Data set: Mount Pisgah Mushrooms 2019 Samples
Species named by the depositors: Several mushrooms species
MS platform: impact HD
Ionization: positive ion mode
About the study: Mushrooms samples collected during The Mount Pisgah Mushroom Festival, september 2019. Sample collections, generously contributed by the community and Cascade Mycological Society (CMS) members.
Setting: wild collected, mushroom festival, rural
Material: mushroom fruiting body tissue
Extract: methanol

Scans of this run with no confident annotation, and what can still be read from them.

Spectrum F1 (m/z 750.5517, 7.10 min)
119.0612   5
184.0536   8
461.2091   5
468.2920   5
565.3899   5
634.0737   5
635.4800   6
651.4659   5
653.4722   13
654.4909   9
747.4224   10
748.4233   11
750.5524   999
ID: Composition C41H77NNaO9+; not identified further. A better scan would help confirm this.

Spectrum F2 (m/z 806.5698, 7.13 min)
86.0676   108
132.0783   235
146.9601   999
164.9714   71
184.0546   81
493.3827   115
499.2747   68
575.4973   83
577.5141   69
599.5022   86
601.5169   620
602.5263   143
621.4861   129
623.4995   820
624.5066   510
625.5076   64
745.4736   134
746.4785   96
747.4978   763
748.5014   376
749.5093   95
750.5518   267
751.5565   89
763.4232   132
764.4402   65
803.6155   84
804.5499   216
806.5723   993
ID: Best ion formula, uncertain: C46H81NO8P+.
Assigned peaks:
m/z 599.5022 C39H67O4+
m/z 601.5169 C39H69O4+
m/z 623.4995 C34H72O7P+
m/z 747.4978 C43H72O8P+ (loss of C3H9N)
m/z 749.5093 C43H74O8P+ (loss of C3H7N)
m/z 750.5518 C44H79O7P+•
m/z 806.5723 precursor

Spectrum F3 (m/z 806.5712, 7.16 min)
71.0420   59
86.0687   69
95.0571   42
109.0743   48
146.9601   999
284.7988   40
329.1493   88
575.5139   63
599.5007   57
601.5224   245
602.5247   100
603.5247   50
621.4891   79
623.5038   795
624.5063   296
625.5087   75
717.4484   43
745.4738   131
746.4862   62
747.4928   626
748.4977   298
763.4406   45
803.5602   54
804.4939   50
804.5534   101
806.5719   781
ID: Best ion formula, uncertain: C46H81NO8P+.
Assigned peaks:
m/z 575.5139 C34H72O4P+
m/z 599.5007 C39H67O4+
m/z 621.4891 C41H65O4+
m/z 747.4928 C43H72O8P+ (loss of C3H9N)
m/z 806.5719 precursor

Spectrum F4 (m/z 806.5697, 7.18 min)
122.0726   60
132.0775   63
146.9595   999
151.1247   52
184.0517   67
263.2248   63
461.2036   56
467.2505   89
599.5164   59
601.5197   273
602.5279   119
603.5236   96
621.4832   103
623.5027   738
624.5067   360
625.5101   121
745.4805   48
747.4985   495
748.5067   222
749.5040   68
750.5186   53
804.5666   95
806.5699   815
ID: Best ion formula, uncertain: C46H81NO8P+.
Assigned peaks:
m/z 601.5197 C39H69O4+
m/z 621.4832 C34H70O7P+
m/z 747.4985 C43H72O8P+ (loss of C3H9N)
m/z 748.5067 C43H73O8P+•

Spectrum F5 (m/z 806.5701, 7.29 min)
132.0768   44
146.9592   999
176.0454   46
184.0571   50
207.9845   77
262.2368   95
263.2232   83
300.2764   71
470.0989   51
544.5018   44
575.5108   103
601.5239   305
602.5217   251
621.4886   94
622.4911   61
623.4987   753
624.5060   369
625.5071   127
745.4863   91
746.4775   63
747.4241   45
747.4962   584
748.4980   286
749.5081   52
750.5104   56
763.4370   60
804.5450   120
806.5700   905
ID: Best ion formula, uncertain: C46H81NO8P+.
Assigned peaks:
m/z 262.2368 C14H32NO3+
m/z 601.5239 C42H67NO+•
m/z 623.4987 C34H72O7P+
m/z 747.4962 C43H72O8P+ (loss of C3H9N)
m/z 749.5081 C43H74O8P+ (loss of C3H7N)
m/z 750.5104 C42H73NO8P+ (loss of C4H8)
m/z 806.5700 precursor

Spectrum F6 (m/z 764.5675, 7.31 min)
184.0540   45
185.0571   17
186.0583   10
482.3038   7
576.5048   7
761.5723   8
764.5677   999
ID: Best ion formula, uncertain: C42H79NNaO9+. This ion alone may not settle the call.

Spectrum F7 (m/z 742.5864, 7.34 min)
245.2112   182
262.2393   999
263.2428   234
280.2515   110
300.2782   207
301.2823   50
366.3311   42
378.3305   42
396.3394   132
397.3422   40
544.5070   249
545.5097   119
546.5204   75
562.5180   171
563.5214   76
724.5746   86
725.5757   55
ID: Best ion formula, uncertain: C42H80NO9+.

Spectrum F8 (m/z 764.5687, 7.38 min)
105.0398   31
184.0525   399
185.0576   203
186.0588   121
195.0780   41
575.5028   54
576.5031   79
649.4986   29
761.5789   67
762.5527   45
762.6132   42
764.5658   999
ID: Tentatively the lipid HexCer 36:2;O3 (C42H79NO9, [M+Na]+). This ion alone may not settle the call.
Assigned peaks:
m/z 184.0525 C12H8O2+•
m/z 649.4986 C37H70NaO7+
m/z 764.5658 precursor

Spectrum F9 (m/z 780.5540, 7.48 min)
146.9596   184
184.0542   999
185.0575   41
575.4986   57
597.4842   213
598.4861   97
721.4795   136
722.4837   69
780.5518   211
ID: Best ion formula, uncertain: C44H79NO8P+. A better scan would help confirm this. Some main peaks are unassigned, so the spectrum may be mixed.

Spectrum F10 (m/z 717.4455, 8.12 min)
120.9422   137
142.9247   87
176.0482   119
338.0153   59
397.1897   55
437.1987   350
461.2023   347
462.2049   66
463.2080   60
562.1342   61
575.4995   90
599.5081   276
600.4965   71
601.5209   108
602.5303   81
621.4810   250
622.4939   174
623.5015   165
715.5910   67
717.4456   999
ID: Best ion formula, uncertain: C39H67NaO8P+. A better scan would help confirm this.

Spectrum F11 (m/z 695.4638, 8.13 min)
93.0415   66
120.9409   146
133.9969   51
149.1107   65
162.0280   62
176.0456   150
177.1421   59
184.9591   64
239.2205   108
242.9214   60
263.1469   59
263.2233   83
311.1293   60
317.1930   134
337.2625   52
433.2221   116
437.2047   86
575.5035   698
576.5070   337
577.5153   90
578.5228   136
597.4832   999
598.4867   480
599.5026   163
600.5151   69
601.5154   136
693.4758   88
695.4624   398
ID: Probably PA 34:2, C37H69O8P, as [M+Na]+.
Assigned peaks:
m/z 437.2047 C21H35NaO6P+
m/z 575.5035 C35H68NaO4+
m/z 597.4832 C37H66NaO4+ (loss of H3PO4)
m/z 599.5026 C37H68NaO4+ (loss of HO4P)
m/z 695.4624 precursor

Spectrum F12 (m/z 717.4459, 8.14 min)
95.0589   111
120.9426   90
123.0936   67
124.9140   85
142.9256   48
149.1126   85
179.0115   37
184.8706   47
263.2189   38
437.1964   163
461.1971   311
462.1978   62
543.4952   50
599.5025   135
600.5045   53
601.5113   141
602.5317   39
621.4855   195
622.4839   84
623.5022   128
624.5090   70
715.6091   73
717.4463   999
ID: Best ion formula, uncertain: C39H67NaO8P+. A better scan would help confirm this.

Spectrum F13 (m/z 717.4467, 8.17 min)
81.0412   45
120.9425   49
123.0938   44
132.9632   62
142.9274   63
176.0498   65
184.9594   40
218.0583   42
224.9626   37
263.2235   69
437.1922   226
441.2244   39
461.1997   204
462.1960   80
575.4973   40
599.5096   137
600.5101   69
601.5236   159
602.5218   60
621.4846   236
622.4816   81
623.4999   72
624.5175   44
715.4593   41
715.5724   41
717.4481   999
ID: Best ion formula, uncertain: C39H67NaO8P+. A better scan would help confirm this.

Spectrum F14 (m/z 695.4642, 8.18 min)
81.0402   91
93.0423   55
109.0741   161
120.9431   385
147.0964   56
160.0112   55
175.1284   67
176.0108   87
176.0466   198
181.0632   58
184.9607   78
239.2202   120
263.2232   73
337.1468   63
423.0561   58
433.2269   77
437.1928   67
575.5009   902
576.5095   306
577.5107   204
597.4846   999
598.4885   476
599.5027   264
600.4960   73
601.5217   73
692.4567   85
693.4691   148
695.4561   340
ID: Probably PA 34:2, C37H69O8P, as [M+Na]+.
Assigned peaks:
m/z 176.0466 C10H8O3+•
m/z 184.9607 C4H3NaO5P+
m/z 575.5009 C35H68NaO4+
m/z 597.4846 C37H66NaO4+ (loss of H3PO4)
m/z 599.5027 C37H68NaO4+ (loss of HO4P)
m/z 695.4561 precursor

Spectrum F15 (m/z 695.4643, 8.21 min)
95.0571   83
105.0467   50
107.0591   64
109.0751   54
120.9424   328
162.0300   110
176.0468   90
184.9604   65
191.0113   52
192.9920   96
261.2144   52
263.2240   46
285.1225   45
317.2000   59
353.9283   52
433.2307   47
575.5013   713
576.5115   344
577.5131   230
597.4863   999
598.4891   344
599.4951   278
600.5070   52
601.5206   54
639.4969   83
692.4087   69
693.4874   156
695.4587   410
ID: Probably PA 34:2, C37H69O8P, as [M+Na]+.
Assigned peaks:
m/z 184.9604 C4H3NaO5P+
m/z 285.1225 C12H23NaO4P+
m/z 433.2307 C19H39NaO7P+
m/z 575.5013 C35H68NaO4+
m/z 597.4863 C37H66NaO4+ (loss of H3PO4)
m/z 695.4587 precursor

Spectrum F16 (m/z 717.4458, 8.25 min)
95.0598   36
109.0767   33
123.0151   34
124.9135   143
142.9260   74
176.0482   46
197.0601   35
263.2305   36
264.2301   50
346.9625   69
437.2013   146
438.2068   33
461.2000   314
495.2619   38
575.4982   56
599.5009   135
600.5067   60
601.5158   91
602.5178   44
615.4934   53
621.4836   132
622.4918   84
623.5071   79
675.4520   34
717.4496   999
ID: Best ion formula, uncertain: C39H67NaO8P+. A better scan would help confirm this.

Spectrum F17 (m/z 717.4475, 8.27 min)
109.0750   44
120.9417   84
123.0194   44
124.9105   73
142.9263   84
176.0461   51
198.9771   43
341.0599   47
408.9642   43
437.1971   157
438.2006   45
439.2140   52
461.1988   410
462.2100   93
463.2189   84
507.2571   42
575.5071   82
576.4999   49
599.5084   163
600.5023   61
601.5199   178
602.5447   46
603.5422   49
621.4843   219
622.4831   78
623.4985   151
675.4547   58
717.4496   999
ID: Best ion formula, uncertain: C39H67NaO8P+. A better scan would help confirm this.

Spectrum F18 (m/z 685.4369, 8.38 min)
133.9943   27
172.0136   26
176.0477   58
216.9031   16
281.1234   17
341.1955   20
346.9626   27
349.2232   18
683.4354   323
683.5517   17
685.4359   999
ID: Best ion formula, uncertain: C42H63NaO4P+. This ion alone may not settle the call.

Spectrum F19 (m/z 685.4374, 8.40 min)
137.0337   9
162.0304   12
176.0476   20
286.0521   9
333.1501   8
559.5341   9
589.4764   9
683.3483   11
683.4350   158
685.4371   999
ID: Best ion formula, uncertain: C42H63NaO4P+. This ion alone may not settle the call.
